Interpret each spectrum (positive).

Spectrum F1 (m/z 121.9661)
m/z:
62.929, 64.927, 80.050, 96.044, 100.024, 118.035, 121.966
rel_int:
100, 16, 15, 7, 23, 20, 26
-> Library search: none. Formula: undetermined. Retention time: 22.3 min.

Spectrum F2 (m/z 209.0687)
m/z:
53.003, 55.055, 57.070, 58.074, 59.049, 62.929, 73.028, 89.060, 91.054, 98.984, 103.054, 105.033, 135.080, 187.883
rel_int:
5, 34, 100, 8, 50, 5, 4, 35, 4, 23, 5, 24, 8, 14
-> C8H14KN2O2+; most likely C8H14N2O2 as [M+K]+. No structure assigned. Likely class: Carboxylic acids and derivatives. Another ion of the same compound would help confirm this. Retention time: 22.3 min.
Fragment ions: 53.003 C3HO+; 55.055 C4H7+; 57.070 C4H9+; 59.049 C3H7O+; 73.028 C3H5O2+; 91.054 C7H7+; 98.984 C2H4KO2+; 103.054 C8H7+; 105.033 C7H5O+

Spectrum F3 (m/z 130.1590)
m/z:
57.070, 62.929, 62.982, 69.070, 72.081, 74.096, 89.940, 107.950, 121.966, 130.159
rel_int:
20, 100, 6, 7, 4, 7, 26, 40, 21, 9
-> Best ion formula, uncertain: C8H20N+. Much of the strong signal is not assigned to this ion. Retention time: 22.3 min.

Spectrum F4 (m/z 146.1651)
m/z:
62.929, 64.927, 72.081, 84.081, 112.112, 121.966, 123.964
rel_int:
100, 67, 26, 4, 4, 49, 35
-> Ion formula C7H20N3+; adduct and structure open. Much of the strong signal is not assigned to this ion. Retention time: 22.3 min.

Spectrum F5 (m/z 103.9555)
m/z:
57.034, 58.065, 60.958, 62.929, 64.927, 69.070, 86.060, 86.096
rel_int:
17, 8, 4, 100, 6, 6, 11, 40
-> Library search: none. Formula: undetermined. Retention time: 22.3 min.

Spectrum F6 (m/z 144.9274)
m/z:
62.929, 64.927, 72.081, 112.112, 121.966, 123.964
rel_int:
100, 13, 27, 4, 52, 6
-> Reads as inorganic or metal-containing ion. Retention time: 22.3 min.

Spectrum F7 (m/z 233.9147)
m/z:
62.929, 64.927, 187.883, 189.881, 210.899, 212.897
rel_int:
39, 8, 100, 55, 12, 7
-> Reads as inorganic or metal-containing ion. Retention time: 22.2 min.

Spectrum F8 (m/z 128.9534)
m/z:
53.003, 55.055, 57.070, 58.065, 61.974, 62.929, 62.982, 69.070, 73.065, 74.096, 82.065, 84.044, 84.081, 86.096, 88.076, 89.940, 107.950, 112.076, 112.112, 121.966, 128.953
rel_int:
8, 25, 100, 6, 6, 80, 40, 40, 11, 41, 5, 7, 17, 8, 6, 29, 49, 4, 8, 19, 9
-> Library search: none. Formula: undetermined. Retention time: 22.3 min.

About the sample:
Source: Escherichia coli
Acquired on: Exactive (Thermo Scientific)
Dataset: MetaboLights MTBLS464 - GNPS Untargeted Metabolomics To Ascertain Antibiotic Modes of Action
